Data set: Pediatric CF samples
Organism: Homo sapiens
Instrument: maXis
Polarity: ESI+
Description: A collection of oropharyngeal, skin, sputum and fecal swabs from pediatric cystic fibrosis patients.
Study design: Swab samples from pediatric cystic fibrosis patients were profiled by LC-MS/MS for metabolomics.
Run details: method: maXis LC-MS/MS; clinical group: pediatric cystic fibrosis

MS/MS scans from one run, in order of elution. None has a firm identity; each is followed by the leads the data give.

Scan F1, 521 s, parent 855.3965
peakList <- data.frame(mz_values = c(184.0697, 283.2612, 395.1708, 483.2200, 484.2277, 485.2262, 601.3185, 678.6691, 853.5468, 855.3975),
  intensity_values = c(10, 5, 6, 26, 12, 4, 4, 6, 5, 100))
Unassigned.

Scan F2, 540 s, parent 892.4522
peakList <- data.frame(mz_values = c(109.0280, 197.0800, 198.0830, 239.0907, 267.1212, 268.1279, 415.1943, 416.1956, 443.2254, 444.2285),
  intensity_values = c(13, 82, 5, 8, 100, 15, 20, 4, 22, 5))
Likely formula C42H66O19 ([M+NH4]+, ion C42H70NO19+). Class: Organooxygen compounds. (p = 0.84).
Assigned peaks: 109.0280 C6H5O2+; 197.0800 C10H13O4+; 239.0907 C12H15O5+; 267.1212 C14H19O5+; 415.1943 C20H31O9+; 443.2254 C22H35O9+
Structure candidates for C42H66O19 [M+NH4]+, most likely first: CC(=O)OC1C(OC(=O)C(C)C)C(COC(=O)C(C)C)OC1(COC(=O)C(C)C)OC1OC(COC(=O)C(C)C)C(OC(=O)C(C)C)C(OC(=O)C(C)C)C1OC(=O)C(C)C, p=0.17; CC(=O)OCC1OC(OC2OC(COC(=O)C(C)C)C(OC(=O)C(C)C)C(OC(=O)C(C)C)C2OC(=O)C(C)C)C(OC(=O)C(C)C)C(OC(=O)C(C)C)C1OC(=O)C(C)C, p=0.07; CC(=O)OC1C(COC(=O)C(C)C)OC(OC2OC(COC(=O)C(C)C)C(OC(=O)C(C)C)C(OC(=O)C(C)C)C2OC(=O)C(C)C)C(OC(=O)C(C)C)C1OC(=O)C(C)C, p=0.03; something else, p=0.73

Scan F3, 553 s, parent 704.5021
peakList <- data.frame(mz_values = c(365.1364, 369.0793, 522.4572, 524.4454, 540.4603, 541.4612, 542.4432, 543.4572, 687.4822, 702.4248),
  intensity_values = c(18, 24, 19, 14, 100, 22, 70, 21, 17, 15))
Unassigned.

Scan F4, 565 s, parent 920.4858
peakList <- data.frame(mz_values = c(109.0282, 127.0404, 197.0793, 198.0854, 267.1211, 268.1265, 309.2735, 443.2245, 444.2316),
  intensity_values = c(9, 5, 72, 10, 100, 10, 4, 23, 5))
Tentatively CC(C)C(=O)OCC1OC(OC2C(COC(=O)C(C)C)OC(OC(=O)C(C)C)C(OC(=O)C(C)C)C2OC(=O)C(C)C)C(OC(=O)C(C)C)C(OC(=O)C(C)C)C1OC(=O)C(C)C or a related isomer (C44H70O19, [M+NH4]+). (p = 0.51).
Assigned peaks: 109.0282 C6H5O2+; 197.0793 C10H13O4+; 267.1211 C14H19O5+; 443.2245 C22H35O9+; 444.2316 C32H30NO+
Structure candidates for C44H70O19 [M+NH4]+, most likely first: CC(C)C(=O)OCC1OC(OC2(COC(=O)C(C)C)OC(COC(=O)C(C)C)C(OC(=O)C(C)C)C2OC(=O)C(C)C)C(OC(=O)C(C)C)C(OC(=O)C(C)C)C1OC(=O)C(C)C, p=0.15; CC(C)C(=O)OCC1OC(OC2C(COC(=O)C(C)C)OC(OC(=O)C(C)C)C(OC(=O)C(C)C)C2OC(=O)C(C)C)C(OC(=O)C(C)C)C(OC(=O)C(C)C)C1OC(=O)C(C)C, p=0.08; CCCC(=O)OCC1OC(OC2C(COC(=O)CCC)OC(COC(=O)CCC)(OC(=O)CCC)C2OC(=O)CCC)C(OC(=O)CCC)C(OC(=O)CCC)C1OC(=O)CCC, p=0.08; CC(C)C(=O)OCC1OC(OC2OC(COC(=O)C(C)C)C(OC(=O)C(C)C)C(OC(=O)C(C)C)C2OC(=O)C(C)C)C(OC(=O)C(C)C)C(OC(=O)C(C)C)C1OC(=O)C(C)C, p=0.07; CCCC(=O)OCC1OC(OC2(COC(=O)CCC)OC(COC(=O)CCC)C(OC(=O)CCC)C2OC(=O)CCC)C(OC(=O)CCC)C(OC(=O)CCC)C1OC(=O)CCC, p=0.06; something else, p=0.56

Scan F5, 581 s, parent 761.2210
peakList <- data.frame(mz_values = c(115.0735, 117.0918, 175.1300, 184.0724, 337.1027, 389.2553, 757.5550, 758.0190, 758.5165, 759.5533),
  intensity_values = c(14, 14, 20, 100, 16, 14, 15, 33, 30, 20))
No annotation.

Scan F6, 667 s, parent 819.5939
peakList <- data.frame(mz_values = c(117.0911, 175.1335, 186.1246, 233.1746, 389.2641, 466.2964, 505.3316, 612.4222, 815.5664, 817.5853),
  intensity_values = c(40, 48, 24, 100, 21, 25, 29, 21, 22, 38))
Fragments with one fitting formula: 117.0911 C6H13O2+.

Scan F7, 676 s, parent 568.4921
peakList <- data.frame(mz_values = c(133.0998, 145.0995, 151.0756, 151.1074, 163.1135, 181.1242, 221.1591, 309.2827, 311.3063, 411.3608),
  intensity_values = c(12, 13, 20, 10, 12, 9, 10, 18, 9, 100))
Fragments with one fitting formula: 151.1074 C5H15N2O3+, 151.0756 C9H11O2+.

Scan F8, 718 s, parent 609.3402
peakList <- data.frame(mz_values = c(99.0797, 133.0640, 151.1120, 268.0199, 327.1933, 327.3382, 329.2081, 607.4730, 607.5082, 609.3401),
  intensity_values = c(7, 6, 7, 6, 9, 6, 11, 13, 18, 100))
Best ion formula, uncertain: C36H49O8+.

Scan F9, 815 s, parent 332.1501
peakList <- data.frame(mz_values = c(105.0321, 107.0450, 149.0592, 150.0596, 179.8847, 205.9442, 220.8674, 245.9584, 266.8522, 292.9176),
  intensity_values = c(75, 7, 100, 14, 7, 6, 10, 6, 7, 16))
Best ion formula, uncertain: C18H22NO5+. This scan alone may not settle the call.
